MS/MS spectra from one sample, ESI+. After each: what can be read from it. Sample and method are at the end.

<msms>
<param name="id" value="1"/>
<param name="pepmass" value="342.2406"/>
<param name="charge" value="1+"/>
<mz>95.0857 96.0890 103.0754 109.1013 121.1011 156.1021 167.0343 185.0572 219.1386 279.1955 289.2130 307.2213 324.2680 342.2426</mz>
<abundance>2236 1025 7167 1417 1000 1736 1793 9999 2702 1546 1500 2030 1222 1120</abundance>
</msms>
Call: By mass alone: 156.1021 C8H14NO2+, 121.1011 C9H13+, 109.1013 C8H13+, 103.0754 C5H11O2+, 95.0857 C7H11+. RT 9.5 min.

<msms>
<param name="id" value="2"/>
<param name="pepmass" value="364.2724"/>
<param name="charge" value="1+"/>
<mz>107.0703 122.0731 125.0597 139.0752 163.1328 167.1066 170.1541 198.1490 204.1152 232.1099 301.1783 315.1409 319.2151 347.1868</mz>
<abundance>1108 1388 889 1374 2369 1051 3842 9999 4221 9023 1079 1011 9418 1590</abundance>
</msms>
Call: Mass differences fit C2H7N to 319.2151. By mass alone: 170.1541 C10H20NO+, 163.1328 C8H19O3+, 125.0597 C7H9O2+, 107.0703 C4H11O3+. RT 8.2 min.

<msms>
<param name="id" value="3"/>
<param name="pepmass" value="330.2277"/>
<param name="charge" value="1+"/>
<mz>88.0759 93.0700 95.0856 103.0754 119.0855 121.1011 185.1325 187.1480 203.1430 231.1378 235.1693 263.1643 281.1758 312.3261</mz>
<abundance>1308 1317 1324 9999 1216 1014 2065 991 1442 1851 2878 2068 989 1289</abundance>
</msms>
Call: Best ion formula, uncertain: C17H32NO5+. Estimated probability 0.84. RT 10.1 min.
Fragment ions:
281.1758 C16H25O4+ (CH7NO lost)
263.1643 C16H23O3+ (CH9NO2 lost)
235.1693 C15H23O2+ (C2H9NO3 lost)
231.1378 C15H19O2+ (C2H13NO3 lost)
203.1430 C14H19O+
187.1480 C14H19+
185.1325 C14H17+
121.1011 C9H13+
119.0855 C9H11+
103.0754 C5H11O2+
95.0856 C7H11+
93.0700 C7H9+
88.0759 C4H10NO+

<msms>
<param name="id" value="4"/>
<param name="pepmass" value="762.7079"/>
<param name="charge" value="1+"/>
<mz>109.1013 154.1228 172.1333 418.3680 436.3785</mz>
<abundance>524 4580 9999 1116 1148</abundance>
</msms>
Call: By mass alone: 172.1333 C9H18NO2+, 154.1228 C9H16NO+, 109.1013 C8H13+. RT 11.1 min.

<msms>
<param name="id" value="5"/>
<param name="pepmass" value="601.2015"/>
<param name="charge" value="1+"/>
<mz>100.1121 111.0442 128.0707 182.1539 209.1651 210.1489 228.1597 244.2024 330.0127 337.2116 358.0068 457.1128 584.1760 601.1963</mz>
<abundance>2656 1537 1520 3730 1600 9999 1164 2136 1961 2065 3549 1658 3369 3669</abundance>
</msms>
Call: Mass differences fit NH3 to 584.1760. By mass alone: 128.0707 C6H10NO2+, 111.0442 C6H7O2+, 100.1121 C6H14N+. Ranked ion formulas (unconfirmed): C21H37N4O14S+ (100% of fragment height). RT 6.7 min.

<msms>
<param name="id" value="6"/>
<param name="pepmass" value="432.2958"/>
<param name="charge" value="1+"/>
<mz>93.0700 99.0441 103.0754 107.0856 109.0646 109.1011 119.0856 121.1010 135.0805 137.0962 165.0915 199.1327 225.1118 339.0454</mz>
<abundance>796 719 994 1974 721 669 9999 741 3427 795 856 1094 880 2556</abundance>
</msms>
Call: Ion C22H42NO7+, likely [M+NH4]+ of C22H38O7; structure open. Estimated probability 0.71. RT 10.1 min.
Fragment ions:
225.1118 C12H17O4+
199.1327 C11H19O3+
165.0915 C10H13O2+
137.0962 C9H13O+
135.0805 C9H11O+
121.1010 C9H13+
119.0856 C9H11+
109.1011 C8H13+
109.0646 C7H9O+
107.0856 C8H11+
103.0754 C5H11O2+
99.0441 C5H7O2+
93.0700 C7H9+

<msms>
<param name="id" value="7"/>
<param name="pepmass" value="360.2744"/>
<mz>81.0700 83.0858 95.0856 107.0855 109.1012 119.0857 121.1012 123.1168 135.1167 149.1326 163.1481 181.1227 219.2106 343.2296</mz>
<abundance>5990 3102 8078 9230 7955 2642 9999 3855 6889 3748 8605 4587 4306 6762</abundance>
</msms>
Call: Best ion formula, uncertain: C19H38NO5+. Estimated probability 0.86. RT 10.3 min.
Fragment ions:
219.2106 C16H27+
181.1227 C11H17O2+
163.1481 C12H19+
149.1326 C11H17+
135.1167 C10H15+
123.1168 C9H15+
121.1012 C9H13+
119.0857 C9H11+
109.1012 C8H13+
107.0855 C8H11+
95.0856 C7H11+
83.0858 C6H11+
81.0700 C6H9+

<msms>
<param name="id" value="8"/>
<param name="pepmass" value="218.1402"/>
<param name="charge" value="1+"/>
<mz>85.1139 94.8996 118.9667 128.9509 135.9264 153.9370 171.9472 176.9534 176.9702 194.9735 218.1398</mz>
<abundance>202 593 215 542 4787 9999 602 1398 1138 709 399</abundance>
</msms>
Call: Best ion formula, uncertain: C11H16N5+. Another ion of the same compound would help confirm this. Much of the strong signal is not assigned to this ion. RT 13.1 min.

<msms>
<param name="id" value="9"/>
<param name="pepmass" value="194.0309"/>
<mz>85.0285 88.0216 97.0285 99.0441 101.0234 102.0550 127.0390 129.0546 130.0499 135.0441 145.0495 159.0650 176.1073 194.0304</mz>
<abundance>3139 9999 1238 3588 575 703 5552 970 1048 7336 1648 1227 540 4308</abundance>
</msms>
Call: By mass alone: 130.0499 C5H8NO3+, 127.0390 C6H7O3+, 102.0550 C4H8NO2+, 101.0234 C4H5O3+, 85.0285 C4H5O2+. RT 0.7 min.

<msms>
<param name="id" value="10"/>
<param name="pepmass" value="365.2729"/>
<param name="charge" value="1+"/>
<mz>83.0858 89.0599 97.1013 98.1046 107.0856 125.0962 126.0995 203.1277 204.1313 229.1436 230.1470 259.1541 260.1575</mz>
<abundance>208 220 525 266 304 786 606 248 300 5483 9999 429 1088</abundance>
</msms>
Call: By mass alone: 125.0962 C8H13O+, 97.1013 C7H13+. RT 10.4 min.

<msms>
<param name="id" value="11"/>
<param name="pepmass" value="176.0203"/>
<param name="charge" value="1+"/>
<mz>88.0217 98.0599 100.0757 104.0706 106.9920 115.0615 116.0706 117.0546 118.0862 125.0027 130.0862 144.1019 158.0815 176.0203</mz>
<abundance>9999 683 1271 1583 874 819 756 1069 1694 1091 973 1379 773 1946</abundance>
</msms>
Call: Best ion formula, uncertain: C6H10NOS2+. This spectrum alone may not be enough to confirm it. Estimated probability 0.68. RT 0.7 min.
Fragment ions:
176.0203 C6H10NOS2+ precursor
100.0757 C5H10NO+ (CS2 lost)
98.0599 C5H8NO+ (CH2S2 lost)
88.0217 C3H6NS+ (C3H4OS lost)
Structure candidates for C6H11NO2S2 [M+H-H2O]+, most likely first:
0.19 3-(dimethylcarbamothioylsulfanyl)propanoic acid, CN(C)C(=S)SCCC(=O)O
0.81 other

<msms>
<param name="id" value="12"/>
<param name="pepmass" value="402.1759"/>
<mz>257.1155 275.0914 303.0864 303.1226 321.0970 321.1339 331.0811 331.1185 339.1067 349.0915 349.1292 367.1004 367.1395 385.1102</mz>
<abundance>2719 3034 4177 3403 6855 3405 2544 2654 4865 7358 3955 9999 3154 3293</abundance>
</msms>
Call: Ion C18H28NO9+, likely [M+NH4]+ of C18H24O9; structure open. Estimated probability 0.96. RT 2.9 min.
Fragment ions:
367.1395 C18H23O8+ (H2O + NH3 lost)
349.1292 C18H21O7+ (2 H2O + NH3 lost)
339.1067 C16H19O8+ (C2H9NO lost)
331.1185 C18H19O6+ (H9NO3 lost)
321.1339 C17H21O6+ (CH7NO3 lost)
321.0970 C16H17O7+ (C2H11NO2 lost)
303.1226 C17H19O5+ (CH9NO4 lost)
303.0864 C16H15O6+ (C2H13NO3 lost)
275.0914 C15H15O5+

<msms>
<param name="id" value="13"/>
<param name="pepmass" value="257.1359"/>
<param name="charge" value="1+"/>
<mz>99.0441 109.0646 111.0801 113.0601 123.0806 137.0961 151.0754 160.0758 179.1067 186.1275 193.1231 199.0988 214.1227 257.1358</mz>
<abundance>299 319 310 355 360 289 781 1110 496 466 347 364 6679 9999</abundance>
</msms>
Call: Composition C11H22NaO5+; not identified further. Another ion of the same compound would help confirm this. RT 5.2 min.

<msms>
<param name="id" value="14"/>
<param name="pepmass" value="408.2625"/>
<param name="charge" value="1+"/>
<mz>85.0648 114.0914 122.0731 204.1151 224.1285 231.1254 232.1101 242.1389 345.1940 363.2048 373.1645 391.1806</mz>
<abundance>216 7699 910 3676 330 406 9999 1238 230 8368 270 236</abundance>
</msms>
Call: Mass differences fit C2H7N to 363.2048. By mass alone: 114.0914 C6H12NO+. RT 6.2 min.

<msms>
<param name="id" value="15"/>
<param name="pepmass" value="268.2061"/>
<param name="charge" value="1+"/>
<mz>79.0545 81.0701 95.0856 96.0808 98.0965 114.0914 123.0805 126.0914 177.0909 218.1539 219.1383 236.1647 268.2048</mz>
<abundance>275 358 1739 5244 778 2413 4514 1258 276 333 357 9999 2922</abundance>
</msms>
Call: By mass alone: 98.0965 C6H12N+, 96.0808 C6H10N+, 95.0856 C7H11+. RT 9.0 min.

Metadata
Source given for the study: environmental samples
Instrument: Q Exactive
Material: reef water dissolved organic matter
Setting: coral reef
Study: Moorea2021 Diel PearlJam Recharge
Tags: Coral reefs, DOM
